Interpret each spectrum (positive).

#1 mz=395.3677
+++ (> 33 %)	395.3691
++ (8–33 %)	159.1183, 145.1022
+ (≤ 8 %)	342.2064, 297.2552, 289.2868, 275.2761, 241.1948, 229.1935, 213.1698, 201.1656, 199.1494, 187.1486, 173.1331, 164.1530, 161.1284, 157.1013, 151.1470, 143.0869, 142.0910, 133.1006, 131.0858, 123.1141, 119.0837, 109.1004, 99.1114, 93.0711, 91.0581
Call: Tentative composition C29H47+. Observed at 7.1 min.

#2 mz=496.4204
+++ (> 33 %)	496.4203 [C26H58NO7+ precursor], 479.3942 [C26H55O7+ loss of NH3]
++ (8–33 %)	480.3945, 283.1771, 177.1122, 133.0861, 89.0593
+ (≤ 8 %)	481.4091, 435.3666 [C24H51O6+ loss of C2H7NO], 285.2791, 284.1736, 111.1175 [C8H15+]
Call: Tentatively 3,6,9,12,15,18-Hexaoxadotriacontan-1-ol, CCCCCCCCCCCCCCOCCOCCOCCOCCOCCOCCO or a related isomer (C26H54O7, [M+NH4]+). (p = 0.65). Observed at 7.2 min.
Chance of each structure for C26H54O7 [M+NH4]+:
0.65 3,6,9,12,15,18-Hexaoxadotriacontan-1-ol, CCCCCCCCCCCCCCOCCOCCOCCOCCOCCOCCO
0.35 none of these

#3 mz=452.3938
+++ (> 33 %)	435.3658 [C24H51O6+ loss of NH3]
++ (8–33 %)	452.3949 [C24H54NO6+ precursor], 436.3719
+ (≤ 8 %)	437.3700, 329.2975, 239.1549, 177.1161, 133.0832
Call: Tentative composition C24H54NO6+. Another ion of the same compound would help confirm this. (p = 0.82). Observed at 7.2 min.

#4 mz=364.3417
+++ (> 33 %)	347.3153 [C20H43O4+ loss of NH3], 151.0971 [C6H15O4+]
++ (8–33 %)	348.3138, 152.1064
+ (≤ 8 %)	285.2842, 192.1518, 133.0880, 103.0789, 90.0605
Call: C20H46NO4+; most likely C20H42O4 as [M+NH4]+. No structure assigned. A better scan would help confirm this. (p = 0.84). Observed at 7.3 min.
Chance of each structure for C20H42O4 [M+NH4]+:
0.36 2-[2-(2-tetradecoxyethoxy)ethoxy]ethanol, CCCCCCCCCCCCCCOCCOCCOCCO
0.03 CC(C)CCCCCCCCCCCOCCOCCOCCO (in silico)
0.61 none of these

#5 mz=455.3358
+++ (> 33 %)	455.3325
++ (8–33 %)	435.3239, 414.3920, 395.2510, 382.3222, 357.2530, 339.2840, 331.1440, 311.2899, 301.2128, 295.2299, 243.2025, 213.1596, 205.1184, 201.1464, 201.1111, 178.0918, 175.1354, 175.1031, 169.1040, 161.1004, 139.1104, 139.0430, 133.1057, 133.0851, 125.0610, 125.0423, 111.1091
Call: Tentative composition C24H48NaO6+. Another ion of the same compound would help confirm this. Some main peaks are unassigned, so the spectrum may be mixed. Observed at 7.4 min.

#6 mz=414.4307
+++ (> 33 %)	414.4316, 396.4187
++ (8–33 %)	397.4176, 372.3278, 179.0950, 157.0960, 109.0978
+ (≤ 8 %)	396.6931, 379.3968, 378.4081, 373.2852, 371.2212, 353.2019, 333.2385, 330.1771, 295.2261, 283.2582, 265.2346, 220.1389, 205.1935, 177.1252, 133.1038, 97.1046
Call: Tentative composition C26H56NO2+. Observed at 7.5 min.

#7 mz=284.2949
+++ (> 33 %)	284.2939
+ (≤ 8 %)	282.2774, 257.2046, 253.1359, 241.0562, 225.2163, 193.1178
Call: The ion is C18H38NO+. Observed at 7.5 min.

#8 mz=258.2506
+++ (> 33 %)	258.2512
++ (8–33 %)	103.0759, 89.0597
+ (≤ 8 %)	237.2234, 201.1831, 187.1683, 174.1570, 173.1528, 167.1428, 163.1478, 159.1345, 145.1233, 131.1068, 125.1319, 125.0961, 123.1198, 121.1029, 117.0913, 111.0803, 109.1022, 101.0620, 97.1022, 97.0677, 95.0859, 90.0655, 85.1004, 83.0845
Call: No annotation. Observed at 7.5 min.

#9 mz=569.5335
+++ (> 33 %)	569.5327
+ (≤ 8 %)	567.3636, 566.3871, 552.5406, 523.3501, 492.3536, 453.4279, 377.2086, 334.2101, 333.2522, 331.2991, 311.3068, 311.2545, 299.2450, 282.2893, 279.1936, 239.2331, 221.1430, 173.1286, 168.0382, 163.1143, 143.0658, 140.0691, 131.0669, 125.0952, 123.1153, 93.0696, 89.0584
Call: Small ions: 93.0696 C7H9+, 89.0584 C4H9O2+. Often a marker: 89.0584 (polyethylene glycol unit); isomers are possible. Observed at 7.5 min.

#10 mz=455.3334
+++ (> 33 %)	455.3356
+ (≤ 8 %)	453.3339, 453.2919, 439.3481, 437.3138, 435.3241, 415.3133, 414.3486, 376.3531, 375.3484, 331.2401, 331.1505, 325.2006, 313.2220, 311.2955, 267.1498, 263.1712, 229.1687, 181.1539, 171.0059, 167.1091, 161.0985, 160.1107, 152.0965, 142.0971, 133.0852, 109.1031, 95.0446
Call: Tentative composition C24H48NaO6+. Another ion of the same compound would help confirm this. Observed at 7.5 min.

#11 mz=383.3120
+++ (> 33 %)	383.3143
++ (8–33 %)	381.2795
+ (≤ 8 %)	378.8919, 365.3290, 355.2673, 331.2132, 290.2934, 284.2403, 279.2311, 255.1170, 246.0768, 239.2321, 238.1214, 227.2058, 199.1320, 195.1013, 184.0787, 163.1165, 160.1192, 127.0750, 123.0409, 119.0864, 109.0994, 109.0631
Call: Tentative composition C21H44NaO4+. Another ion of the same compound would help confirm this. Observed at 7.6 min.

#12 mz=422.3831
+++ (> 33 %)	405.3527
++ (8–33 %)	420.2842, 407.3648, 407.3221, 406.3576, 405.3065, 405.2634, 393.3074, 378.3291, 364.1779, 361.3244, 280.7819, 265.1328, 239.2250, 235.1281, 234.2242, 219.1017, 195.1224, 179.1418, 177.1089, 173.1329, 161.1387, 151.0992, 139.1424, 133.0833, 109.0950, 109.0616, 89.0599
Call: C23H52NO5+; most likely C23H48O5 as [M+NH4]+. No structure assigned. Observed at 7.6 min.

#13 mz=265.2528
+++ (> 33 %)	265.2528 [C18H33O+ precursor]
++ (8–33 %)	247.2435 [C18H31+ loss of H2O], 191.1807
+ (≤ 8 %)	248.2504, 165.1589, 121.0966, 107.0878, 95.0870
Call: Tentative composition C18H33O+. A better scan would help confirm this. (p = 0.88). Observed at 7.6 min.

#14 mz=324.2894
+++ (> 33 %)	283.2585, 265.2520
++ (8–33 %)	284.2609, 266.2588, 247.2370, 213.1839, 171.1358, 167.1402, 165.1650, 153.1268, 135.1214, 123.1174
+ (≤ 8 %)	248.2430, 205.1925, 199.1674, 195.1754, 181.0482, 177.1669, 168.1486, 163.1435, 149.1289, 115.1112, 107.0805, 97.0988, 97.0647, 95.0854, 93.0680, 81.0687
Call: The ion is C20H38NO2+. A better scan would help confirm this. Observed at 7.6 min.

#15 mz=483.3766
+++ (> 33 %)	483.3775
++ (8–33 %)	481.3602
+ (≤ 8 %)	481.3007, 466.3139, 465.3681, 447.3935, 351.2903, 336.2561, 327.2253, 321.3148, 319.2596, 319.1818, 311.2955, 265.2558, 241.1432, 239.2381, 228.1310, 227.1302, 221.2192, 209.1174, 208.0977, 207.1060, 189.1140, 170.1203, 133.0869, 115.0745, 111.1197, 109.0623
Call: Neutral losses: H2O to 465.3681. Formula candidates: C27H51N2O5+ (score 0.34, explains 59%). Observed at 7.7 min.

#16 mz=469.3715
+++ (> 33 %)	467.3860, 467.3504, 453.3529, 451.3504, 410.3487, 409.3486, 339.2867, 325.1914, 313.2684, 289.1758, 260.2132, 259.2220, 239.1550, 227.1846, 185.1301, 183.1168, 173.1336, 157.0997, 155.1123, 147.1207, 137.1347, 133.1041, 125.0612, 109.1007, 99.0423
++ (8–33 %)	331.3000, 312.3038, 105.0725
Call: Neutral losses: C2H4O2 to 409.3486. Small ions: 109.1007 C8H13+. Observed at 7.7 min.

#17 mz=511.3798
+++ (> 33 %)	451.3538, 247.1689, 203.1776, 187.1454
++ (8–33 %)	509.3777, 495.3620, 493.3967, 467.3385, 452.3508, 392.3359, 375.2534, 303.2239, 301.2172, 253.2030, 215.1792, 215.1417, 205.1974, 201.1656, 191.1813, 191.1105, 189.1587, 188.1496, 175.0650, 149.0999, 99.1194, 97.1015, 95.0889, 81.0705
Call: Tentative composition C33H51O4+. Some main peaks are unassigned, so the spectrum may be mixed. Observed at 7.7 min.

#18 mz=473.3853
+++ (> 33 %)	455.3751 [C27H51O5+ loss of H2O], 313.2756 [C19H37O3+ loss of C8H16O3]
++ (8–33 %)	456.3759, 314.2794, 217.1424 [C11H21O4+]
+ (≤ 8 %)	471.3353, 457.3737, 332.2848, 331.2867, 257.2452 [C16H33O2+], 239.2365 [C16H31O+], 221.1592, 175.1161, 135.1206, 125.0959 [C8H13O+], 97.0971, 83.0823
Call: Tentative composition C27H53O6+. Observed at 7.7 min.

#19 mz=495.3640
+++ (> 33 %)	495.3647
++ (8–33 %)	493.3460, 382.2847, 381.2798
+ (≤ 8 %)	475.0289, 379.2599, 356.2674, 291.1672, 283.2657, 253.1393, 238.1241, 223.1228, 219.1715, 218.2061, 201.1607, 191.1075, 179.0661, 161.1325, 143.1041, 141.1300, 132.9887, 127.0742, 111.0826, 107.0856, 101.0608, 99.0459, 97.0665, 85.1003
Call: The ion is C27H52NaO6+. Another ion of the same compound would help confirm this. Observed at 7.7 min.

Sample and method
Organism or sample type: Homo sapiens
Acquired on: maXis
Preparation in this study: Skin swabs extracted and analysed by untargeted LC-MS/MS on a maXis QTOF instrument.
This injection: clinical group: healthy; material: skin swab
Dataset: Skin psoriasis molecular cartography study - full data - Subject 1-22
